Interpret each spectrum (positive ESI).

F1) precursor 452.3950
Very strong (over 60%): 435.368 [C24H51O6+ (NH3 lost)]	452.395 [C24H54NO6+ precursor]. Strong (25 to 60%): 239.147. Medium (5 to 25%): 89.061	133.086	177.111	417.343. Weak (up to 5%): 184.075	285.274	293.174	329.302.
Interpretation: [M+NH4]+ of C24H50O6; a weak lead is CCCCCCCCCCCCCCOCCOCCOCCOCCOCCO or something close to it. Class: Organooxygen compounds. This scan alone may not settle the call. (p = 0.58). RT 2.7 min.
Possible structures for C24H50O6 [M+NH4]+ (probability): CCCCCCCCCCCCCCOCCOCCOCCOCCOCCO, p=0.58; not listed, p=0.42

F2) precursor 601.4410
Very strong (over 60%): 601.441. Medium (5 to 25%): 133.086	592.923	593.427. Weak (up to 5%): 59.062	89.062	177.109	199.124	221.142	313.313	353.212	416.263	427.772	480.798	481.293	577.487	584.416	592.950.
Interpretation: Losses from the precursor: NH3 to 584.416. By mass alone: 133.086 C6H13O3+. Possible markers: 133.086 (polyethylene glycol unit). RT 2.7 min.

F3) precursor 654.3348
Very strong (over 60%): 637.304 [C33H51O8P2+ (NH3 lost)]. Strong (25 to 60%): 581.244 [C29H43O8P2+ (C4H11N lost)]	654.335 [C33H54NO8P2+ precursor]. Medium (5 to 25%): 525.180 [C25H35O8P2+].
Interpretation: [M+NH4]+ of C33H50O8P2; best candidate, uncertain: CC(C)(C)c1ccc(OP2(=O)OCC3(CO2)COP(=O)(Oc2ccc(C(C)(C)C)cc2C(C)(C)C)OC3)c(C(C)(C)C)c1. (p = 0.63). RT 2.6 min.
Possible structures for C33H50O8P2 [M+NH4]+ (probability): CC(C)(C)c1ccc(OP2(=O)OCC3(CO2)COP(=O)(Oc2ccc(C(C)(C)C)cc2C(C)(C)C)OC3)c(C(C)(C)C)c1, p=0.63; not listed, p=0.37

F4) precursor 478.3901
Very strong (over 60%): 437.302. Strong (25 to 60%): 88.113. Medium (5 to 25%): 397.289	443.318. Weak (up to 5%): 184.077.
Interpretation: Ion formula probably C29H52NO4+. This scan alone may not settle the call. RT 2.7 min.

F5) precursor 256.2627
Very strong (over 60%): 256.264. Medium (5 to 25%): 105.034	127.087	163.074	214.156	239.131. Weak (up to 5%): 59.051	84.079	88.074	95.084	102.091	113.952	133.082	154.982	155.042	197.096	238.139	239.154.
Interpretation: No confident match or formula. RT 2.5 min.

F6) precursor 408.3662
Very strong (over 60%): 391.343 [C22H47O5+ (NH3 lost)]. Strong (25 to 60%): 408.365 [C22H50NO5+ precursor]. Medium (5 to 25%): 89.058	133.085	149.024	195.123 [C8H19O5+]	221.178	250.177	391.282. Weak (up to 5%): 88.114	251.052	266.173.
Interpretation: [M+NH4]+ of C22H46O5; a weak lead is 2-[2-[2-(2-tetradecoxyethoxy)ethoxy]ethoxy]ethanol, CCCCCCCCCCCCCCOCCOCCOCCOCCO or something close to it. (p = 0.61). RT 2.7 min.
Possible structures for C22H46O5 [M+NH4]+ (probability): 2-[2-[2-(2-tetradecoxyethoxy)ethoxy]ethoxy]ethanol, CCCCCCCCCCCCCCOCCOCCOCCOCCO, p=0.61; not listed, p=0.39

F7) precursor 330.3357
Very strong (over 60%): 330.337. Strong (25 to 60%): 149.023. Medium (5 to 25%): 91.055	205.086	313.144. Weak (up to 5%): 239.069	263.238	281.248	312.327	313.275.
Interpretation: Ion formula probably C20H44NO2+. RT 2.4 min.

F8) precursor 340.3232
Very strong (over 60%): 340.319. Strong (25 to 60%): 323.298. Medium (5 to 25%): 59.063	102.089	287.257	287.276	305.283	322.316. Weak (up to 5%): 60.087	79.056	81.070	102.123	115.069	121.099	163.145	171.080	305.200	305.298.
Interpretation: Losses from the precursor: NH3 to 323.298. By mass alone: 81.070 C6H9+. RT 2.7 min.

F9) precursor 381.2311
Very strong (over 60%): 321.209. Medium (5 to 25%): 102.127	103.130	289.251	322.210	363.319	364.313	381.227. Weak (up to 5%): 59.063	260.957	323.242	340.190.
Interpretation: Losses from the precursor: C2H4O2 to 321.209. By mass alone: 102.127 C6H16N+. Formula candidates: C21H34ClN2O2+ 0.09. RT 2.5 min.

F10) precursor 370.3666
Very strong (over 60%): 353.342 [C23H45O2+ (NH3 lost)]. Medium (5 to 25%): 123.120	151.148 [C11H19+]	191.179 [C14H23+]	311.293 [C20H39O2+ (C3H9N lost)]	370.367 [C23H48NO2+ precursor]. Weak (up to 5%): 97.102 [C7H13+]	137.133 [C10H17+]	289.282	335.294	353.240.
Interpretation: Ion C23H48NO2+, likely [M+NH4]+ of C23H44O2; structure open. (p = 0.70). RT 2.7 min.

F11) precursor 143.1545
Very strong (over 60%): 143.153 [C8H19N2+ precursor]. Medium (5 to 25%): 59.062	84.081 [C5H10N+ (C3H9N lost)]	101.108 [C5H13N2+ (C3H6 lost)]. Weak (up to 5%): 60.046	102.090	125.104.
Interpretation: Ion C8H19N2+, likely [M+H]+ of C8H18N2; structure open. (p = 0.87). RT 2.9 min.
Possible structures for C8H18N2 [M+H]+ (probability): N,N'-di(propan-2-yl)ethene-1,2-diamine, CC(C)NC=CNC(C)C, p=0.06; N,N'-di(propan-2-yl)ethanimidamide, CC(=NC(C)C)NC(C)C, p=0.06; not listed, p=0.88

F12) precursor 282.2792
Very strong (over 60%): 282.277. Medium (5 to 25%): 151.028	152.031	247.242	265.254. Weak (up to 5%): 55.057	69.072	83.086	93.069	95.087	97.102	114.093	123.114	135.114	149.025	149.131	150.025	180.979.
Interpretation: Ion formula probably C18H36NO+. RT 2.7 min.

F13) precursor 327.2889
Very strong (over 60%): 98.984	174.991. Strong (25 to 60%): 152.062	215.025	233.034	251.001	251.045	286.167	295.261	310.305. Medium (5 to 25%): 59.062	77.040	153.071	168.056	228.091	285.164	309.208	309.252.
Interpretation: Ion formula probably C20H39O3+. This spectrum alone may not be enough to confirm it. RT 2.8 min.

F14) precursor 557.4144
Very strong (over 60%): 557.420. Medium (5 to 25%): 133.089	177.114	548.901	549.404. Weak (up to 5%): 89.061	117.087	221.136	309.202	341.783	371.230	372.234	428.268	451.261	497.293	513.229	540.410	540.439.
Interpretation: No annotation. RT 2.7 min.

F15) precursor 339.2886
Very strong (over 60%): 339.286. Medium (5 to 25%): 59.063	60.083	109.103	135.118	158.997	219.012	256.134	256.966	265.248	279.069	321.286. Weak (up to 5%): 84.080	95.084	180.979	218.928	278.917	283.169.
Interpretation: By mass alone: 135.118 C10H15+, 84.080 C5H10N+. Possible markers: 84.080 (lysine or pipecolate immonium). RT 2.8 min.

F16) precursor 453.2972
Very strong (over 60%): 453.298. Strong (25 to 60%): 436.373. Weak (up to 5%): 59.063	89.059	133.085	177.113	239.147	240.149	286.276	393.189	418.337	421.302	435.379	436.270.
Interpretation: Ion formula probably C27H42NaO4+. Another ion of the same compound would help confirm this. RT 2.6 min.

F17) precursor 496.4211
Very strong (over 60%): 496.421 [C26H58NO7+ precursor]. Strong (25 to 60%): 479.392 [C26H55O7+ (NH3 lost)]. Medium (5 to 25%): 133.086	283.175 [C12H27O7+]. Weak (up to 5%): 89.060	177.109	285.272	329.303	436.276	478.253.
Interpretation: Ion C26H58NO7+, likely [M+NH4]+ of C26H54O7; structure open. This scan alone may not settle the call. (p = 0.87). RT 2.5 min.
Possible structures for C26H54O7 [M+NH4]+ (probability): 3,6,9,12,15,18-Hexaoxadotriacontan-1-ol, CCCCCCCCCCCCCCOCCOCCOCCOCCOCCOCCO, p=0.30; CCCCCCCCCCCCC(C)OCCOCCOCCOCCOCCOCCO (in silico), p=0.05; not listed, p=0.65

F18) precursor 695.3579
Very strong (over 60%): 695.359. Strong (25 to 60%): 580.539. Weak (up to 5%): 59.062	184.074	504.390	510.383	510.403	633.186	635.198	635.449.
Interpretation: Ion formula probably C35H57N2O8P2+. Another ion of the same compound would help confirm this. RT 2.6 min.

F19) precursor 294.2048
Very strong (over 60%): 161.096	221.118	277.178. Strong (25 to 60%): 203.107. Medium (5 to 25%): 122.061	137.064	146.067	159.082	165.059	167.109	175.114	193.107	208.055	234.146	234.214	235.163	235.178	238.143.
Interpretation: Losses from the precursor: NH3 to 277.178, C4H8 to 238.143. Formula candidates: C17H28NO3+ 0.53. Assuming C17H28NO3+: peaks explained: 277.178 C17H25O3+, 238.143 C13H20NO3+, 221.118 C13H17O3+, 161.096 C11H13O+. RT 2.7 min.

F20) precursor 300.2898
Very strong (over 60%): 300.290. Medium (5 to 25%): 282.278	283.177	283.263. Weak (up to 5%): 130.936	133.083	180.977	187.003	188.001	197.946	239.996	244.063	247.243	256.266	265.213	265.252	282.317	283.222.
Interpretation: [M+H]+ of C18H37NO2; a weak lead is Palmitoylethanolamide, CCCCCCCCCCCCCCCC(=O)NCCO or something close to it. RT 2.5 min.

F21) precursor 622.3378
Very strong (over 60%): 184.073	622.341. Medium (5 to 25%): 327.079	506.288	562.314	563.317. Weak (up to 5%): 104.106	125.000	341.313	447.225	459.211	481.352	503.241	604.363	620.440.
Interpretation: Losses from the precursor: C2H4O2 to 562.314. By mass alone: 104.106 C5H14NO+. RT 2.4 min.

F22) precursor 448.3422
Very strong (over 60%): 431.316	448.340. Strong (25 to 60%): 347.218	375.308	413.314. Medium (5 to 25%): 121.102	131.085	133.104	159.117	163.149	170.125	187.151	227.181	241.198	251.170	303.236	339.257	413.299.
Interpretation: [M+NH4]+ of C27H42O4; best candidate, uncertain: Hecogenin, CC1CCC2(OC1)OC1CC3C4CCC5CC(O)CCC5(C)C4CC(=O)C3(C)C1C2C. RT 2.7 min.

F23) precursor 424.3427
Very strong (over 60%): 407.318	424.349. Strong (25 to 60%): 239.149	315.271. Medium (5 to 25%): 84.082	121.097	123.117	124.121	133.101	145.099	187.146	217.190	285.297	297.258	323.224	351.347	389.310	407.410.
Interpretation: By mass alone: 133.101 C10H13+, 123.117 C9H15+, 121.097 C4H13N2O2+, 84.082 C5H10N+. RT 2.8 min.

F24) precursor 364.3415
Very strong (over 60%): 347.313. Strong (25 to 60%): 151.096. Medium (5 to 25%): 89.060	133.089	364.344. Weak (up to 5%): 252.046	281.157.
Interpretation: Ion formula probably C20H46NO4+. This spectrum alone may not be enough to confirm it. RT 2.7 min.

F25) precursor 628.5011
Very strong (over 60%): 628.498 [C32H70NO10+ precursor]. Medium (5 to 25%): 611.474 [C32H67O10+ (NH3 lost)]. Weak (up to 5%): 89.061	133.085	177.113 [C8H17O4+]	279.156	285.280 [C18H37O2+]	301.143	329.303 [C20H41O3+]	415.259	445.334	465.233	487.345	546.345	569.324	570.357	585.322	610.354.
Interpretation: Ion C32H70NO10+, likely [M+NH4]+ of C32H66O10; structure open. (p = 0.87). RT 2.4 min.
Possible structures for C32H66O10 [M+NH4]+ (probability): CCCCCCCCCCCCCCOCCOCCOCCOCCOCCOCCOCCOCCOCCO, p=0.52; not listed, p=0.48

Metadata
Species: Mus musculus
Genotype: RAGE knockout
Method: QTOF positive mode
Material: macrophages
Title: Metabolomics Workbench ST000684 - GNPS - Effect of fatty acids on macrophage (wild type versus knockout) lipid levels
Repository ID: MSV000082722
